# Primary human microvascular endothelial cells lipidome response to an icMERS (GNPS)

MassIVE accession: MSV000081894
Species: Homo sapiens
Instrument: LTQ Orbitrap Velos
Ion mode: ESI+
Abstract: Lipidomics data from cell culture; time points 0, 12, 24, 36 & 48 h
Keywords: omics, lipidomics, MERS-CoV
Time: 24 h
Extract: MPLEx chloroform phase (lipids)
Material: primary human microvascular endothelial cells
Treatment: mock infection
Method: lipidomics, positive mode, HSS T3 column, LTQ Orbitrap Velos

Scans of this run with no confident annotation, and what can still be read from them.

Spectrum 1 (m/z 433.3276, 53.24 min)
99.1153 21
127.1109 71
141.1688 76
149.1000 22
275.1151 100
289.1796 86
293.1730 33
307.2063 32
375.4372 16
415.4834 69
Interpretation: Tentative composition C27H45O4+. Much of the strong signal is not assigned to this ion.

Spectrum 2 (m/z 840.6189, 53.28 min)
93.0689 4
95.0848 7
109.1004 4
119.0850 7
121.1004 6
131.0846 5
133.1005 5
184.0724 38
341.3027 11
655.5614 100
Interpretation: Fragments with one fitting formula: 121.1004 C9H13+, 119.0850 C9H11+, 95.0848 C7H11+. Formula: undetermined. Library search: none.

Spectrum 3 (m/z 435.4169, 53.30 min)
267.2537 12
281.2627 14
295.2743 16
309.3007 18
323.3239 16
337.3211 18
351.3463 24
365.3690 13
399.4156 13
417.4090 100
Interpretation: Ion formula C29H55O2+; adduct and structure open. This scan alone may not settle the call. Much of the strong signal is not assigned to this ion.

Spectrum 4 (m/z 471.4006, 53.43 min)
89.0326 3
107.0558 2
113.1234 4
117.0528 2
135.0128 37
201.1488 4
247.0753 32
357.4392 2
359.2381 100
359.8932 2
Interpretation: Ion formula C28H55O5+; adduct and structure open. This scan alone may not settle the call. Much of the strong signal is not assigned to this ion.

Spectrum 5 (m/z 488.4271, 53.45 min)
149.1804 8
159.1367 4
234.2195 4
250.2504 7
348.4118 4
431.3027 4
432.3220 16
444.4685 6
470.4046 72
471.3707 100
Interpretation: Tentative composition C28H58NO5+. This scan alone may not settle the call. Much of the strong signal is not assigned to this ion.

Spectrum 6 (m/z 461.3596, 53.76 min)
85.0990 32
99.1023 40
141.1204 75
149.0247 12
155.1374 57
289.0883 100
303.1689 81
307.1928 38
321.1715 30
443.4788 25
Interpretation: Ion formula C29H49O4+; adduct and structure open. This scan alone may not settle the call. Much of the strong signal is not assigned to this ion.

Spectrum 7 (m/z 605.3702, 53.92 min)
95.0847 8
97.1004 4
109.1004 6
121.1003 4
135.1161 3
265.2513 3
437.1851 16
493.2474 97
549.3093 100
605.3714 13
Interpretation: Mass differences fit C4H8 to 549.3093. Formula candidates: C27H57O14+ 0.59; C38H54O4P+ 0.30. Top candidate: [M+H]+ of C27H56O14. If C27H57O14+: fragments: 549.3093 C23H49O14+, 493.2474 C19H41O14+, 437.1851 C15H33O14+, 109.1004 C8H13+, 97.1004 C7H13+, 95.0847 C7H11+. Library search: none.

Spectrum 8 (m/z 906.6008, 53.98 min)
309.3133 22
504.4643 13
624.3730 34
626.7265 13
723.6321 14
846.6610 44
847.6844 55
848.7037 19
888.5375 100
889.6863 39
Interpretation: Tentative composition C47H89NO13P+. This scan alone may not settle the call. Much of the strong signal is not assigned to this ion.

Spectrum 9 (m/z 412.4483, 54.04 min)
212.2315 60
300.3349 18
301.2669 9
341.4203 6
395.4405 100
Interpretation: Tentative composition C27H58NO+.

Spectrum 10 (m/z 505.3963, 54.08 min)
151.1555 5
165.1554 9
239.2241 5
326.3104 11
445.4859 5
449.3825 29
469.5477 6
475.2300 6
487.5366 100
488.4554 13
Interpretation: Tentative composition C30H53N2O4+. This scan alone may not settle the call.

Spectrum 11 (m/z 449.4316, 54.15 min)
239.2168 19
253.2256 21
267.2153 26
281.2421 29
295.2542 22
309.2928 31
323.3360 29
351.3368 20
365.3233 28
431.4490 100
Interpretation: Formula: undetermined. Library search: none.

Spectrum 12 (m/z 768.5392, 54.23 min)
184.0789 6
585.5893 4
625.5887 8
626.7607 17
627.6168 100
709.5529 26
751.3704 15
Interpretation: Tentative composition C43H77NO8P+. What was isolated is the M+2 isotope of that ion.

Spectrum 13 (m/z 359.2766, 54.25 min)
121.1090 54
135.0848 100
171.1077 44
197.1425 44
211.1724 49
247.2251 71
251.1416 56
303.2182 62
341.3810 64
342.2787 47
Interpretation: Formula: undetermined. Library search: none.

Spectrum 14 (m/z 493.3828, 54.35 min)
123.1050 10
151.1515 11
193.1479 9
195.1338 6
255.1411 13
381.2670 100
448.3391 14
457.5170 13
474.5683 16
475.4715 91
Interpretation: Ion formula C28H54NaO5+; adduct and structure open. This scan alone may not settle the call.

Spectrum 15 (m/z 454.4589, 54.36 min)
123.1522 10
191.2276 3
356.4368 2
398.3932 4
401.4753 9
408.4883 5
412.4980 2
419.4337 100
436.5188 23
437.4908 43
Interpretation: Tentative composition C29H60NO2+. This scan alone may not settle the call. Much of the strong signal is not assigned to this ion.

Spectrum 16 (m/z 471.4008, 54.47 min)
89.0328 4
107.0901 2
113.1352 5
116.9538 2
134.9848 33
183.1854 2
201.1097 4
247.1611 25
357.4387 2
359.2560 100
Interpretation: Tentative composition C28H55O5+. This ion alone may not settle the call. Much of the strong signal is not assigned to this ion.

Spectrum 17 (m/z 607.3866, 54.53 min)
95.0848 3
97.1004 1
109.1003 2
123.1164 1
383.1385 8 C22H24O4P+
439.2007 56 C26H32O4P+
495.2628 100 C30H40O4P+
551.3257 31 C34H48O4P+ loss of C4H8
607.3881 4 C38H56O4P+ precursor
Interpretation: C38H56O4P+; most likely C38H55O4P as [M+H]+. No structure assigned. Class: Organic phosphoric acids and derivatives.
Candidates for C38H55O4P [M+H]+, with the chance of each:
CC(C)(C)c1ccc(OP(=O)(Oc2ccc(C(C)(C)C)cc2C(C)(C)C)Oc2ccc(C(C)(C)C)cc2C(C)(C)C)cc1 (in silico), p=0.16
(2-tert-butylphenyl) bis(2,4-ditert-butylphenyl) phosphate, CC(C)(C)c1ccc(OP(=O)(Oc2ccccc2C(C)(C)C)Oc2ccc(C(C)(C)C)cc2C(C)(C)C)c(C(C)(C)C)c1, p=0.04
not listed, p=0.80

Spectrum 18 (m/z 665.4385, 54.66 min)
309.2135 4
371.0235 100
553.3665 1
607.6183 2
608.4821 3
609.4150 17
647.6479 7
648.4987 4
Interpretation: Tentative composition C39H58FN4O4+. This scan alone may not settle the call. Much of the strong signal is not assigned to this ion.

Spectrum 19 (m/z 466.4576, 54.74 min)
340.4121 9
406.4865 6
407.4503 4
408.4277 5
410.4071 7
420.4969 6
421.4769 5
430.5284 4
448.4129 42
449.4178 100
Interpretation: Tentative composition C30H60NO2+. This scan alone may not settle the call. Much of the strong signal is not assigned to this ion.

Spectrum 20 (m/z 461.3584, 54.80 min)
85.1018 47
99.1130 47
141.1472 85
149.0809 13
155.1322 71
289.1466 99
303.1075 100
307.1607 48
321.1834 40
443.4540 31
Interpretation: Ion formula C29H49O4+; adduct and structure open. This scan alone may not settle the call. Much of the strong signal is not assigned to this ion.

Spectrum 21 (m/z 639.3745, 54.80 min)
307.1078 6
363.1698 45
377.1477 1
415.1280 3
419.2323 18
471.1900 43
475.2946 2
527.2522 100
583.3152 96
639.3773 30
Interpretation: Formula candidates: C38H56O6P+ 0.15. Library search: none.

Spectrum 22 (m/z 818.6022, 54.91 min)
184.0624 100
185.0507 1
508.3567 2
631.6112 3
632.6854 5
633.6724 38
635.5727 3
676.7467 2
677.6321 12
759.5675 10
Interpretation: Tentative composition C48H85NO7P+. This scan alone may not settle the call. Much of the strong signal is not assigned to this ion.

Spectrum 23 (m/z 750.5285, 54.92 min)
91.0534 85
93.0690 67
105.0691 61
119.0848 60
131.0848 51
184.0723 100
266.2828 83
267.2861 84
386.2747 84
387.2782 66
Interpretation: Fragments with one fitting formula: 131.0848 C10H11+, 119.0848 C9H11+, 105.0691 C8H9+, 93.0690 C7H9+, 91.0534 C7H7+. Possible markers: 91.0534 (benzyl or tropylium). Formula: undetermined. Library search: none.

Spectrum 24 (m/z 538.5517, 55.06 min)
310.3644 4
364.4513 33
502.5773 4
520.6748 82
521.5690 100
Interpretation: Tentative composition C35H72NO2+.

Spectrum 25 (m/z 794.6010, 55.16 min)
184.0602 100 C8H10NO4+
185.0225 17
186.0392 5
527.4134 2
553.4434 2
611.4949 10 C33H72O7P+
651.5844 4
652.6394 7
653.5912 54
735.5358 47
Interpretation: Tentatively the lipid PC 38:3 (C46H86NO8P, [M+H-H2O]+). This scan alone may not settle the call.

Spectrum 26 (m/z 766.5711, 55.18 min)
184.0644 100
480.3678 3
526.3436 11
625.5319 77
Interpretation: Likely the lipid PC 36:3 (C44H82NO8P, [M+H-H2O]+). This scan alone may not settle the call.

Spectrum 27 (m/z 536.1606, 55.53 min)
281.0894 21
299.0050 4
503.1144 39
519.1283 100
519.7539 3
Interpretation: Reads as siloxane background ion. This scan alone may not settle the call.

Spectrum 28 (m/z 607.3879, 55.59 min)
95.0847 2
383.1383 5 C22H24O4P+
439.2005 35 C26H32O4P+
495.2626 100 C30H40O4P+
551.3253 15 C34H48O4P+ loss of C4H8
Interpretation: C38H56O4P+; most likely C38H55O4P as [M+H]+. No structure assigned. Class: Organic phosphoric acids and derivatives.
Candidates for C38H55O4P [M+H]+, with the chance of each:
CC(C)(C)c1ccc(OP(=O)(Oc2ccc(C(C)(C)C)cc2C(C)(C)C)Oc2ccc(C(C)(C)C)cc2C(C)(C)C)cc1 (in silico), p=0.16
(2-tert-butylphenyl) bis(2,4-ditert-butylphenyl) phosphate, CC(C)(C)c1ccc(OP(=O)(Oc2ccccc2C(C)(C)C)Oc2ccc(C(C)(C)C)cc2C(C)(C)C)c(C(C)(C)C)c1, p=0.04
not listed, p=0.80

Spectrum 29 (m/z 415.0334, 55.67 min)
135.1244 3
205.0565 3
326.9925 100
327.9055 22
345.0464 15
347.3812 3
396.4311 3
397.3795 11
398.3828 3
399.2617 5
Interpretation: Reads as inorganic or metal-containing ion. This scan alone may not settle the call.

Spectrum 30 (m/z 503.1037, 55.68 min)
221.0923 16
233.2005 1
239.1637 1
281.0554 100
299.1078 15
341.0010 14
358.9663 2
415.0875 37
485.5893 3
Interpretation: Reads as siloxane background ion. This scan alone may not settle the call.

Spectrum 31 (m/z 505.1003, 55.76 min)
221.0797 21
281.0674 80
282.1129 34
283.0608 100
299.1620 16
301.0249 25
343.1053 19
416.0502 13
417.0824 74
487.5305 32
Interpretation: Reads as siloxane background ion. This scan alone may not settle the call.

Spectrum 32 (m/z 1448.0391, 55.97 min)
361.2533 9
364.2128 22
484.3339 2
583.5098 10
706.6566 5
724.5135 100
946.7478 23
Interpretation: Tentative composition C82H149N2O14P2+. This ion alone may not settle the call. Much of the strong signal is not assigned to this ion.

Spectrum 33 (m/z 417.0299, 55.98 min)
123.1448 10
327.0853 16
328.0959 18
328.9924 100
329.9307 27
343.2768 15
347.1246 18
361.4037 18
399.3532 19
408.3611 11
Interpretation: Reads as inorganic or metal-containing ion. This scan alone may not settle the call.

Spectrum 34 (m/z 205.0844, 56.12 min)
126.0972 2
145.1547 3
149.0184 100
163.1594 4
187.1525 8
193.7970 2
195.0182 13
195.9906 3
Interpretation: C12H13O3+; most likely C12H12O3 as [M+H]+. No structure assigned. Much of the strong signal is not assigned to this ion.
